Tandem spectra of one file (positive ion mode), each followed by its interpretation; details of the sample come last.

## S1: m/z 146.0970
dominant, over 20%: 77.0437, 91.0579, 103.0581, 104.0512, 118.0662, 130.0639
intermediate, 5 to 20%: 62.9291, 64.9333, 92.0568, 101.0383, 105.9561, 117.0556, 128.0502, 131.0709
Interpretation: Precursor loses C2H4 to 118.0662, C2H7N to 101.0383. Fragments with one fitting formula: 118.0662 C8H8N+. No confident formula. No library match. Retention 96 s.

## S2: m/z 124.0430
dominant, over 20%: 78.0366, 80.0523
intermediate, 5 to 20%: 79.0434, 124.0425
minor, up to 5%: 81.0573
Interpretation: Precursor loses CO2 to 80.0523, CH2O2 to 78.0366. No confident formula. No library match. Retention 58 s.

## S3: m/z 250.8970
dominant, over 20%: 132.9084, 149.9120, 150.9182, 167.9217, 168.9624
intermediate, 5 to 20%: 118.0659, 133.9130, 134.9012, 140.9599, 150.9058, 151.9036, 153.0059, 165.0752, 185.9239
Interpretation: Likely inorganic or metal-containing ion. Retention 14 s.

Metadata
Species: Bacillus velezensis and Burkholderia glumae
MS platform: Xevo G2 Q-Tof
Preparation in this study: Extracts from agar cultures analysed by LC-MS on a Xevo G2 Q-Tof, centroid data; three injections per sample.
Setting: co-culture zone, pathogen side
Treatment: co-culture with B. glumae
Data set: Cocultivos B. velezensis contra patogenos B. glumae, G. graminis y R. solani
